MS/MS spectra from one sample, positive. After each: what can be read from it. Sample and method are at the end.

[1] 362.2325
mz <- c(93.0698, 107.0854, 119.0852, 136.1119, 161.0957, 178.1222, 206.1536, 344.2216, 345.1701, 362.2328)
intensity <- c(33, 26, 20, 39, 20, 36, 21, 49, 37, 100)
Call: C21H32NO4+; most likely C21H31NO4 as [M+H]+. No structure assigned. Confidence 0.82. It comes off at 415 s.
Assigned peaks: m/z 93.0698 C7H9+; m/z 107.0854 C8H11+; m/z 119.0852 C9H11+; m/z 136.1119 C9H14N+; m/z 161.0957 C11H13O+; m/z 178.1222 C11H16NO+; m/z 206.1536 C13H20NO+; m/z 344.2216 C21H30NO3+ (H2O lost); m/z 362.2328 C21H32NO4+ (precursor)

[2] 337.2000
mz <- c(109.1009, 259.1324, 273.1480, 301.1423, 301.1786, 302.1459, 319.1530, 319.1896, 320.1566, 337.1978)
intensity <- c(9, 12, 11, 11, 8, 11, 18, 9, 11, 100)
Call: Neutral losses: H2O to 319.1896, 2 H2O to 301.1786. Low-mass fragments fit 109.1009 C8H13+. Formula: undetermined. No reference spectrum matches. It comes off at 417 s.

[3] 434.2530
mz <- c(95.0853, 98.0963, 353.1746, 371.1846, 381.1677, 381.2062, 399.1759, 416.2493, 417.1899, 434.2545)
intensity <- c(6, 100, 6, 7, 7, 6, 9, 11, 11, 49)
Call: C24H36NO6+; most likely C24H35NO6 as [M+H]+. No structure assigned. This scan alone may not settle the call. Confidence 0.77. It comes off at 421 s.
Assigned peaks: m/z 95.0853 C7H11+; m/z 98.0963 C6H12N+; m/z 353.1746 C22H25O4+ (C2H11NO2 lost); m/z 371.1846 C22H27O5+ (C2H9NO lost); m/z 381.2062 C24H29O4+ (2 H2O + NH3 lost); m/z 434.2545 C24H36NO6+ (precursor)

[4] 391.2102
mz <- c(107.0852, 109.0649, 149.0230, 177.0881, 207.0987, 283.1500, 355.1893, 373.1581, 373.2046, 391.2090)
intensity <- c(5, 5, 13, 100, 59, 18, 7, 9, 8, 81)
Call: Best ion formula, uncertain: C22H31O6+. This scan alone may not settle the call. Some main peaks are unassigned, so the spectrum may be mixed. It comes off at 416 s.

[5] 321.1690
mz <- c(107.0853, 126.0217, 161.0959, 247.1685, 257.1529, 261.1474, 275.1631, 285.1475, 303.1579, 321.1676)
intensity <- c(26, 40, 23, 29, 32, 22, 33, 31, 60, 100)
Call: C18H25O5+; most likely C18H24O5 as [M+H]+. No structure assigned. Confidence 0.89. It comes off at 428 s.
Assigned peaks: m/z 107.0853 C8H11+; m/z 161.0959 C11H13O+; m/z 247.1685 C16H23O2+ (C2H2O3 lost); m/z 257.1529 C17H21O2+ (CH2O2 + H2O lost); m/z 261.1474 C16H21O3+ (C2H4O2 lost); m/z 275.1631 C17H23O3+ (CH2O2 lost); m/z 285.1475 C18H21O3+ (2 H2O lost); m/z 303.1579 C18H23O4+ (H2O lost); m/z 321.1676 C18H25O5+ (precursor)

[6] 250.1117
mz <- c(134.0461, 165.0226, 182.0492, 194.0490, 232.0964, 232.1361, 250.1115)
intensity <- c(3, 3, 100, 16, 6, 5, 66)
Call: Tentatively N-(3-methylbut-2-enyl)-2-methylsulfanyl-7H-purin-6-amine, CSc1nc(NCC=C(C)C)c2[nH]cnc2n1 (C11H15N5S, [M+H]+). Confidence 0.60. It comes off at 427 s.
Candidates for C11H15N5S [M+H]+, with the chance of each: N-(3-methylbut-2-enyl)-2-methylsulfanyl-7H-purin-6-amine, CSc1nc(NCC=C(C)C)c2[nH]cnc2n1, p=0.60; none of these, p=0.40
Assigned peaks: m/z 182.0492 C6H8N5S+ (C5H8 lost); m/z 194.0490 C7H8N5S+ (C4H8 lost); m/z 250.1115 C11H16N5S+ (precursor)

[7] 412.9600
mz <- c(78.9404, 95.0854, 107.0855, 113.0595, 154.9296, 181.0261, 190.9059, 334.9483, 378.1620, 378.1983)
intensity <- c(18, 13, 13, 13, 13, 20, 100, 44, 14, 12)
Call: Low-mass fragments fit 113.0595 C6H9O2+, 107.0855 C8H11+, 95.0854 C7H11+. Formula: undetermined. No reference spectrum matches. It comes off at 412 s.

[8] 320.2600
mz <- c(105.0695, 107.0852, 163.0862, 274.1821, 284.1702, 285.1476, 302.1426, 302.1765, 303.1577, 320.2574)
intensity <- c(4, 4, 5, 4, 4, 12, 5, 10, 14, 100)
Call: Best ion formula, uncertain: C20H34NO2+. It comes off at 413 s.

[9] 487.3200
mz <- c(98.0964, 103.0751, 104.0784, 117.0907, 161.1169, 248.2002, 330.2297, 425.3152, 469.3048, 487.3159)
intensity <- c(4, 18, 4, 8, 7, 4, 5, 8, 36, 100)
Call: Low-mass fragments fit 161.1169 C8H17O3+, 117.0907 C6H13O2+, 103.0751 C5H11O2+, 98.0964 C6H12N+. Formula: undetermined. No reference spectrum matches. It comes off at 426 s.

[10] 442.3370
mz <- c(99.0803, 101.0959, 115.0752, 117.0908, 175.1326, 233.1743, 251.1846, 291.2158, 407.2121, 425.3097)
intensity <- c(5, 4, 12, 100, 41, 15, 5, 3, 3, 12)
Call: Likely PPG (7), CC(O)COC(C)COC(C)COC(C)COC(C)COC(C)COC(C)CO (C21H44O8, [M+NH4]+). Class: Organooxygen compounds. Confidence 0.75. It comes off at 424 s.
Candidates for C21H44O8 [M+NH4]+, with the chance of each: PPG (7), CC(O)COC(C)COC(C)COC(C)COC(C)COC(C)COC(C)CO, p=0.75; CC(O)COCC(C)OCC(C)OCC(C)OCC(C)OCC(C)OCC(C)O, p=0.04; none of these, p=0.21
Assigned peaks: m/z 99.0803 C6H11O+; m/z 115.0752 C6H11O2+; m/z 117.0908 C6H13O2+; m/z 175.1326 C9H19O3+; m/z 233.1743 C12H25O4+; m/z 251.1846 C12H27O5+; m/z 425.3097 C21H45O8+ (NH3 lost)

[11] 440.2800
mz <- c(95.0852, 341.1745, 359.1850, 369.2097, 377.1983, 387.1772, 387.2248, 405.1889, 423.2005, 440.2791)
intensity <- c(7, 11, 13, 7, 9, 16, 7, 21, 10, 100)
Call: Low-mass fragments fit 95.0852 C7H11+. Formula: undetermined. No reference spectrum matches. It comes off at 422 s.

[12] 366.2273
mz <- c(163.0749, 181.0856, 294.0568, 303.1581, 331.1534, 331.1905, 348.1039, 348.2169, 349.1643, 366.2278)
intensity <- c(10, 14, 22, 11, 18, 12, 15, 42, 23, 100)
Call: Best ion formula, uncertain: C20H32NO5+. Confidence 0.88. It comes off at 414 s.
Assigned peaks: m/z 163.0749 C10H11O2+; m/z 181.0856 C10H13O3+; m/z 303.1581 C18H23O4+ (C2H9NO lost); m/z 331.1905 C20H27O4+ (H2O + NH3 lost); m/z 348.2169 C20H30NO4+ (H2O lost); m/z 366.2278 C20H32NO5+ (precursor)

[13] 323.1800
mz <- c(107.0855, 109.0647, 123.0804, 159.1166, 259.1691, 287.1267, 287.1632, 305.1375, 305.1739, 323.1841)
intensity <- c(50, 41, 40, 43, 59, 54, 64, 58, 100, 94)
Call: Low-mass fragments fit 159.1166 C12H15+, 123.0804 C8H11O+, 109.0647 C7H9O+, 107.0855 C8H11+. Formula: undetermined. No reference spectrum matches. It comes off at 421 s.

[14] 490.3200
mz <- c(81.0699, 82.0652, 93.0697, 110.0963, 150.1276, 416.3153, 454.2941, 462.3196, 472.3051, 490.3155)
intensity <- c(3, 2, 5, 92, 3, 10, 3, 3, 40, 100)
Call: Low-mass fragments fit 110.0963 C7H12N+, 93.0697 C7H9+. Formula: undetermined. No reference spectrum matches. It comes off at 422 s.

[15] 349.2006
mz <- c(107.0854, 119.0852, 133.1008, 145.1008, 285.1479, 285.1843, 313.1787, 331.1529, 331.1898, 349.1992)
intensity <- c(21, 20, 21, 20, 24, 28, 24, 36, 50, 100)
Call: C20H29O5+; most likely C20H28O5 as [M+H]+. No structure assigned. Confidence 0.87. It comes off at 428 s.
Assigned peaks: m/z 107.0854 C8H11+; m/z 119.0852 C9H11+; m/z 133.1008 C10H13+; m/z 285.1479 C18H21O3+ (C2H8O2 lost); m/z 285.1843 C19H25O2+ (CH2O2 + H2O lost); m/z 313.1787 C20H25O3+ (2 H2O lost); m/z 331.1898 C20H27O4+ (H2O lost); m/z 349.1992 C20H29O5+ (precursor)
